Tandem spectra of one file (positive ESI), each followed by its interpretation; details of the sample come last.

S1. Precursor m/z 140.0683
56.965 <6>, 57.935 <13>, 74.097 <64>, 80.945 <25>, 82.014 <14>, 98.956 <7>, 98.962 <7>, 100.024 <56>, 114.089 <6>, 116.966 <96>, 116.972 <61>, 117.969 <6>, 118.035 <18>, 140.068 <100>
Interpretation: Tentative composition C5H11NNaO2+. This ion alone may not settle the call. Much of the strong signal is not assigned to this ion. It comes off at 13 s.

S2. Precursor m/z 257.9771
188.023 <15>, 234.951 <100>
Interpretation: Reads as inorganic or metal-containing ion. Confidence 0.80. It comes off at 15 s.

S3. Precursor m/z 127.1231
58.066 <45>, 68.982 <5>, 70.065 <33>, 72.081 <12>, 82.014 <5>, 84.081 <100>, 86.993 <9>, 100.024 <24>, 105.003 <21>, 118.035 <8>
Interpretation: Candidate ion formulas, none certain: C7H15N2+ 0.46. It comes off at 15 s.

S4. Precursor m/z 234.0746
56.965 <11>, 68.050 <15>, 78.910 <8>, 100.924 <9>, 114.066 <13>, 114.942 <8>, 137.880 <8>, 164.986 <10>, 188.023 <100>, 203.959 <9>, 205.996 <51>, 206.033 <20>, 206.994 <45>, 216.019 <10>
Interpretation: No confident match or formula. It comes off at 16 s.

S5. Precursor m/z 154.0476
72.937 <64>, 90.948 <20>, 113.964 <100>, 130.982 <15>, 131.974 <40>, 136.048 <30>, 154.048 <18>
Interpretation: Ion formula C5H9NNaO3+; adduct and structure open. This ion alone may not settle the call. Much of the strong signal is not assigned to this ion. It comes off at 16 s.

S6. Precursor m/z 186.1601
58.066 <4> [C3H8N+], 85.076 <13> [C4H9N2+], 129.102 <13> [C6H13N2O+ (loss of C3H7N)], 133.964 <3>, 142.134 <37> [C7H16N3+ (loss of C2H4O)], 186.160 <100> [precursor]
Interpretation: Likely formula C9H19N3O ([M+H]+, ion C9H20N3O+). Confidence 0.77. It comes off at 17 s.
Candidates for C9H19N3O [M+H]+, with the chance of each: N-tert-butylpiperazine-2-carboxamide, CC(C)(C)NC(=O)C1CNCCN1 17% | other 83%

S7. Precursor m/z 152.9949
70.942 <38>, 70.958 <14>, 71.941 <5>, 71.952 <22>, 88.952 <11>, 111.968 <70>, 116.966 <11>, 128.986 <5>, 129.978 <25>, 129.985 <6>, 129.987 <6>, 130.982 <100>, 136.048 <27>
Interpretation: Reads as inorganic or metal-containing ion. Confidence 0.65. It comes off at 18 s.

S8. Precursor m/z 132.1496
58.066 <57> [C3H8N+ (loss of C3H10N2)], 69.070 <9> [C5H9+ (loss of CH9N3)], 70.065 <5> [C4H8N+ (loss of C2H10N2)], 72.937 <14>, 75.092 <13> [C3H11N2+ (loss of C3H7N)], 86.060 <17>, 86.097 <80> [C5H12N+ (loss of CH6N2)], 90.055 <78>, 90.948 <4>, 98.096 <100>, 113.964 <6>, 115.123 <88> [C6H15N2+ (loss of NH3)], 116.126 <4>, 132.150 <72> [precursor]
Interpretation: Ion formula C6H18N3+; adduct and structure open. Class: Organonitrogen compounds. Confidence 1.00. It comes off at 21 s.

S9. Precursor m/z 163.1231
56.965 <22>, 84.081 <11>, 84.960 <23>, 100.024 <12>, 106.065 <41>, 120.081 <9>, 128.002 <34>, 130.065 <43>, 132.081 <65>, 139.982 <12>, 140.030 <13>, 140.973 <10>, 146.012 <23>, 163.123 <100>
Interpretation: [M+H]+ of C10H14N2; a weak lead is Metanicotine, CNCCC=Cc1cccnc1 or something close to it. It comes off at 21 s.

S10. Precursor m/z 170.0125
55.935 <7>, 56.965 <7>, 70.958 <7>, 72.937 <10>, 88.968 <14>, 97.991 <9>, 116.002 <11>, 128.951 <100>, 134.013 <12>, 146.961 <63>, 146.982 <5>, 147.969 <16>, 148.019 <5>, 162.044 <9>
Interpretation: Reads as inorganic or metal-containing ion. Confidence 0.65. It comes off at 22 s.

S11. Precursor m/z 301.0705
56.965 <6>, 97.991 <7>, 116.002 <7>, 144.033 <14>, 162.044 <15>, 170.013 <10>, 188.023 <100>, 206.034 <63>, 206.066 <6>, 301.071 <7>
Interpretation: Probably not a sample metabolite as such: calcium adduct ion, CaC10H17N2O6+. Confidence 0.64. It comes off at 23 s.

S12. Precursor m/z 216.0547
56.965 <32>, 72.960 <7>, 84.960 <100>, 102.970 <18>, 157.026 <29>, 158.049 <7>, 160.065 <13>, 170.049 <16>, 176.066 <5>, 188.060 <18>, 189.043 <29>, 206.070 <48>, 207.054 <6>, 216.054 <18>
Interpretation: Probably not a sample metabolite as such: calcium adduct ion, CaC7H14NO4+. Confidence 0.83. It comes off at 24 s.

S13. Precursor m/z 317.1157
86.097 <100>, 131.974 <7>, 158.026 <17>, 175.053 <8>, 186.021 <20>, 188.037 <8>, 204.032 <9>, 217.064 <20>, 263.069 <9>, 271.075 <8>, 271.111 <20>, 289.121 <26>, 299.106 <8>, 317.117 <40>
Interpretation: Probably not a sample metabolite as such: iron adduct ion, FeC12H25N2O4+. Confidence 0.84. It comes off at 24 s.

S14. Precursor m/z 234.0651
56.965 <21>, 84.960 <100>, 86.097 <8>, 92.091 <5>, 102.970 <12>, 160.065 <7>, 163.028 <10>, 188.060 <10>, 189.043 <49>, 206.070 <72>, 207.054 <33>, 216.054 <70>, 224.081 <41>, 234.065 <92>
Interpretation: Probably not a sample metabolite as such: calcium adduct ion, CaC7H16NO5+. Confidence 0.84. It comes off at 25 s.

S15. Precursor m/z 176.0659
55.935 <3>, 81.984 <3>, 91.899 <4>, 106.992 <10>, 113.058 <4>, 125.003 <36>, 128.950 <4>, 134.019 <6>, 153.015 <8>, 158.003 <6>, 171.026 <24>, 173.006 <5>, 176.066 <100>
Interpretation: Tentative composition C5H10N3O4+. This scan alone may not settle the call. It comes off at 25 s.

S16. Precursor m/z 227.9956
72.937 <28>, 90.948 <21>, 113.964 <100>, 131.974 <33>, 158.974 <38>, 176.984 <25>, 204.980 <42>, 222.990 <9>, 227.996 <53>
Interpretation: Reads as inorganic or metal-containing ion. Confidence 0.80. It comes off at 29 s.

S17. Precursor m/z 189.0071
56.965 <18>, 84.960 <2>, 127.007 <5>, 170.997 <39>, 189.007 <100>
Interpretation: Probably not a sample metabolite as such: calcium adduct ion, CaC5H9O5+. Confidence 0.81. It comes off at 29 s.

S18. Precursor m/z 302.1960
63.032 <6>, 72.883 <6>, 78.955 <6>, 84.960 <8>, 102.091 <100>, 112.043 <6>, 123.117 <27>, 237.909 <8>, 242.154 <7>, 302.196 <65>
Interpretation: Candidate ion formulas, none certain: C15H28NO5+ 0.41. It comes off at 118 s.

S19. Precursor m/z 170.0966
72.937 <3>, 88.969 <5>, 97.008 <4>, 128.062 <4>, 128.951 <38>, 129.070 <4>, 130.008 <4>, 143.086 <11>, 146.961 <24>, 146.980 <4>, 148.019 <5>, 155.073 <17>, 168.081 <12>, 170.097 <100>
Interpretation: Tentative composition C12H12N+. This spectrum alone may not be enough to confirm it. It comes off at 147 s.

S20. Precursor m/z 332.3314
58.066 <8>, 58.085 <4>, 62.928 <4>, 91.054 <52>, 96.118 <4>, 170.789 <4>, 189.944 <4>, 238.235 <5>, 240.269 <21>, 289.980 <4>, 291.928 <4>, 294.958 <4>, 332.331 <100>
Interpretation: Candidate ion formulas, none certain: C23H42N+ 0.68. If C23H42N+: main product ions: 240.269 C16H34N+, 91.054 C7H7+, 58.066 C3H8N+. It comes off at 422 s.

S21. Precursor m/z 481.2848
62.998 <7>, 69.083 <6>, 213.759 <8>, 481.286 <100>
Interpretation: Ion formula C28H43NaO3P+; adduct and structure open. This ion alone may not settle the call. It comes off at 548 s.

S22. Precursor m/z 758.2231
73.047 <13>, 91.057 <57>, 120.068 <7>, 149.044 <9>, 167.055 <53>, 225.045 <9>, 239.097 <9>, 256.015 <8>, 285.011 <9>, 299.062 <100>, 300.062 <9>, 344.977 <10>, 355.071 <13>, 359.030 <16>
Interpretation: Reads as siloxane background ion. Confidence 0.95. It comes off at 585 s.

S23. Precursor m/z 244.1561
90.977 <24>, 107.967 <36>, 161.072 <4>, 162.103 <23> [C9H12N3+ (loss of C4H6N2)], 163.098 <20> [C8H11N4+ (loss of C5H7N)], 185.108 <4> [C12H13N2+ (loss of CH5N3)], 186.103 <13> [C11H12N3+ (loss of C2H6N2)], 187.098 <21> [C10H11N4+ (loss of C3H7N)], 202.135 <6> [C12H16N3+ (loss of CH2N2)], 203.093 <4>, 203.129 <14> [C11H15N4+ (loss of C2H3N)], 204.112 <3>, 227.131 <4>, 244.155 <100> [precursor]
Interpretation: Tentative composition C13H18N5+. This ion alone may not settle the call. Confidence 0.70. It comes off at 709 s.

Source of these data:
Mass spectrometer: Q Exactive
Material: Sigma chemical standard mixture
Method: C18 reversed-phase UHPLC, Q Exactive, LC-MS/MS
Run type: standard
Project: ONR - Primary - Standards
